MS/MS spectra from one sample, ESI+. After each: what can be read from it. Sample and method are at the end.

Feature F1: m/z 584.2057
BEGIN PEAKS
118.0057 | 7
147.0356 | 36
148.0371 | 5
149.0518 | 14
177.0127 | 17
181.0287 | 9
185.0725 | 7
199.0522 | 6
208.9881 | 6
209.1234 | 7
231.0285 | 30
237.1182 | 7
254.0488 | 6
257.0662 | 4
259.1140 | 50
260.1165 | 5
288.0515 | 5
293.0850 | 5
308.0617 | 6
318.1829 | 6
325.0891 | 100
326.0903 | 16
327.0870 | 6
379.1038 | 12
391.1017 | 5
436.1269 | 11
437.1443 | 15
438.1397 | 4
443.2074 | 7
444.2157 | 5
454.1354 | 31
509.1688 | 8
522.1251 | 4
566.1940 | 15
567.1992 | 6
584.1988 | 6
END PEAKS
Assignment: Precursor loses H2O to 566.1940. RT 112 s.

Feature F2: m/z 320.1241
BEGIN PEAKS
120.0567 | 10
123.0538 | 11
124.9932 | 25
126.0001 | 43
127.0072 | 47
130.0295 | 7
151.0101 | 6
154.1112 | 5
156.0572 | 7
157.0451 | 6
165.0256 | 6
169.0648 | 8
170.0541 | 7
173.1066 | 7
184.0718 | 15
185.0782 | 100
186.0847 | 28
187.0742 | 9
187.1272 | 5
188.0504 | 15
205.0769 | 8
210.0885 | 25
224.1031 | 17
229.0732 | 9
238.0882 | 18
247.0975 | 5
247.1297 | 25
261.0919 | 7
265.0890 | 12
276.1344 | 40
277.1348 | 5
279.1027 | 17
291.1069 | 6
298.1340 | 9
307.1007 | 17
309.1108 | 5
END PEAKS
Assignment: Precursor loses CO2 to 276.1344. By mass alone: 173.1066 C11H13N2+. RT 120 s.

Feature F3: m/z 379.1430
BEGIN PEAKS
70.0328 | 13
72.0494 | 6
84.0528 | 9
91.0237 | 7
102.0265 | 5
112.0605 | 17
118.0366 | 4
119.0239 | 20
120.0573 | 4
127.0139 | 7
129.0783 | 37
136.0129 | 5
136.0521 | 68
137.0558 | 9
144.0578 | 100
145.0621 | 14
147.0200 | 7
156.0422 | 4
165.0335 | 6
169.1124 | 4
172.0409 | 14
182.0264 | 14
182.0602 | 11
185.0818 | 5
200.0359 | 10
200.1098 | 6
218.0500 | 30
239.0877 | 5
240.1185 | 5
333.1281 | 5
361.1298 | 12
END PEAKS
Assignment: Ion formula probably C19H24ClN2O4+. Confidence 0.51. RT 122 s.
Fragment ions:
120.0573 = C5H11ClN+
127.0139 = C4H3N2O3+
136.0521 = C5H11ClNO+
144.0578 = C7H11ClN+
147.0200 = C6H8ClO2+
156.0422 = C4H11ClNO3+
182.0602 = C12H8NO+
185.0818 = C9H13O4+
218.0500 = C13H11ClO+•
361.1298 = C19H22ClN2O3+

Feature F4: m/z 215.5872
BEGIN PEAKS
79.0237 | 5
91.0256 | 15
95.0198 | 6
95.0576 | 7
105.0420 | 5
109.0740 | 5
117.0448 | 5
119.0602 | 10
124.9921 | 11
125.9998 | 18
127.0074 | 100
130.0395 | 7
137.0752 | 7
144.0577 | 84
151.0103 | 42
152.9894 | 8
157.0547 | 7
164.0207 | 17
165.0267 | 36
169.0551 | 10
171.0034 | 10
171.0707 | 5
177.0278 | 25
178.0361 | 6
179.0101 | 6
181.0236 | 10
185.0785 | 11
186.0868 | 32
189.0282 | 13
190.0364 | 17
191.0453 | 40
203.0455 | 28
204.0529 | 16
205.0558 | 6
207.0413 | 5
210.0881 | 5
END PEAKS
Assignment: No confident match or formula. RT 123 s.

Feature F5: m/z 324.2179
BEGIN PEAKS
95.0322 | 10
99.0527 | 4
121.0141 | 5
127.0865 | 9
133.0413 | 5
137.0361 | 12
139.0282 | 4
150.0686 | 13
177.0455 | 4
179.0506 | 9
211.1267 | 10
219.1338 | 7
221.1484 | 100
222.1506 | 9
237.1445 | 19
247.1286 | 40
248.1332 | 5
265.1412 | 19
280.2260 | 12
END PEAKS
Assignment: Ion formula probably C18H30NO4+. A better scan would help confirm this. Some main peaks are unassigned, so the spectrum may be mixed. RT 138 s.

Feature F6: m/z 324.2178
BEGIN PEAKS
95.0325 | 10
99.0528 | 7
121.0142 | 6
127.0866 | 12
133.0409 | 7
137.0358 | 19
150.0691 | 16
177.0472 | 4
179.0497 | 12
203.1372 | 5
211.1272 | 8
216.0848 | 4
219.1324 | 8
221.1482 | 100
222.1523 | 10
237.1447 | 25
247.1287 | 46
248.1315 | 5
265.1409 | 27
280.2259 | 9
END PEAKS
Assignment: Ion formula probably C18H30NO4+. A better scan would help confirm this. Some main peaks are unassigned, so the spectrum may be mixed. RT 139 s.

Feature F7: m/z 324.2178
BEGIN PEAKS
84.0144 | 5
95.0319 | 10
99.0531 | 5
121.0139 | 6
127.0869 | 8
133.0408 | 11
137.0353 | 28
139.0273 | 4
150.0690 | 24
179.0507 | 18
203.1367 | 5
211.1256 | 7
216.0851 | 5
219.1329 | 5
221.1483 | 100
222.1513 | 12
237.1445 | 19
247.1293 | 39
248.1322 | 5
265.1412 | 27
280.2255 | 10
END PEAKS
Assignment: Ion formula probably C18H30NO4+. A better scan would help confirm this. Some main peaks are unassigned, so the spectrum may be mixed. RT 141 s.

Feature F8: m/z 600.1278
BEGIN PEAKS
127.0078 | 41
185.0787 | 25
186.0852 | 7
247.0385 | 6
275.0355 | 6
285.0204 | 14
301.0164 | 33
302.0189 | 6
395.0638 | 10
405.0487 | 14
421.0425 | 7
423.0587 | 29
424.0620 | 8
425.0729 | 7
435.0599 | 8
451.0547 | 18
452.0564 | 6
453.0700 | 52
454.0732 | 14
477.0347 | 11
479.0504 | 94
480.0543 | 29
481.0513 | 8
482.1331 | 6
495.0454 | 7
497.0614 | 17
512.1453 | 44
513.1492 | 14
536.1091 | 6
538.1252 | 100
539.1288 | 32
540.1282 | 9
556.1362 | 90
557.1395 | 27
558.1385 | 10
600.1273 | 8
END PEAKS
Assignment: Tentative formulas, best first: C20H31N3O14PS+ (score 0.14, explains 93%). Precursor loses CO2 to 556.1362. RT 147 s.

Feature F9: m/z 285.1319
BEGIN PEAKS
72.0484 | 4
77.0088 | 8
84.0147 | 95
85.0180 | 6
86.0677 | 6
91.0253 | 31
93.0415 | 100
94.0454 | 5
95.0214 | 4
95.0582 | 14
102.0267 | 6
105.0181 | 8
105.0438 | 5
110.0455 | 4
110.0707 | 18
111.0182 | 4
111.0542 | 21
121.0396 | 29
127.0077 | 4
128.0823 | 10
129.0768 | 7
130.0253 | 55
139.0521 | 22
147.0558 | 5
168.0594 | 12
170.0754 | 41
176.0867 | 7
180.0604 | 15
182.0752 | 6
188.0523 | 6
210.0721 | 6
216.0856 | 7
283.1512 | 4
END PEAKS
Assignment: By mass alone: 110.0707 C5H8N3+, 105.0181 C3H5O4+. Possible markers: 110.0707 (histidine immonium). RT 149 s.

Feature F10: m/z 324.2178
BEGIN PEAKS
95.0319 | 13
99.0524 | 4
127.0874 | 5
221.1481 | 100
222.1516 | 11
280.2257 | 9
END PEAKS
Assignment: Ion formula probably C18H30NO4+. A better scan would help confirm this. Some main peaks are unassigned, so the spectrum may be mixed. RT 149 s.

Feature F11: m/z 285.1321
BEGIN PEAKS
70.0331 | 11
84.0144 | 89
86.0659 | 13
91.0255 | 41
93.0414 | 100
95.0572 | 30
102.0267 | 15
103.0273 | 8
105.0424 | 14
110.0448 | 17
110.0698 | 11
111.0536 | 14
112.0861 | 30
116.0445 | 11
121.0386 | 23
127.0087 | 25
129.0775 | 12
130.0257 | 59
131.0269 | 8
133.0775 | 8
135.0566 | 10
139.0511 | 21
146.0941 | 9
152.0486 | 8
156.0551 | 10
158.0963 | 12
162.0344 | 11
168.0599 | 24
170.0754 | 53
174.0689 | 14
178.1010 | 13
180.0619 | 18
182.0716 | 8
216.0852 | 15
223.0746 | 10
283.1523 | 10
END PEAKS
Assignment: By mass alone: 158.0963 C11H12N+, 156.0551 C9H6N3+, 112.0861 C5H10N3+. RT 156 s.

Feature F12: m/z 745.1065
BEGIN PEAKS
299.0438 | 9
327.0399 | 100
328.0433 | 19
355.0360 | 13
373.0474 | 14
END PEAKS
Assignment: Tentative formulas, best first: C24H29N2O25+ (score 0.10, explains 100%). RT 160 s.

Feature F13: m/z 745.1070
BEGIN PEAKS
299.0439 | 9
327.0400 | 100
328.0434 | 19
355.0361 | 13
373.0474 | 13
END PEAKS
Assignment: Tentative formulas, best first: C24H29N2O25+ (score 0.11, explains 100%). RT 161 s.

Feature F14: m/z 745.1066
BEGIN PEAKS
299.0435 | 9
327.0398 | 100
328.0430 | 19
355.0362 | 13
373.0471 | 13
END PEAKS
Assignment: Tentative formulas, best first: C24H29N2O25+ (score 0.11, explains 100%). RT 163 s.

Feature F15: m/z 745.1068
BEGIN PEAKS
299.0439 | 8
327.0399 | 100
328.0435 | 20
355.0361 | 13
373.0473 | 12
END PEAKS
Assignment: Tentative formulas, best first: C24H29N2O25+ (score 0.11, explains 100%). RT 166 s.

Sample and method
Organism or sample type: Aureoboletus mirabilis
Instrument: impact HD
This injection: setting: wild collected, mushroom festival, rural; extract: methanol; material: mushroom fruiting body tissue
Data set: Mount Pisgah Mushrooms 2019 Samples
Tags: Mushrooms, Mount Pisgah
MassIVE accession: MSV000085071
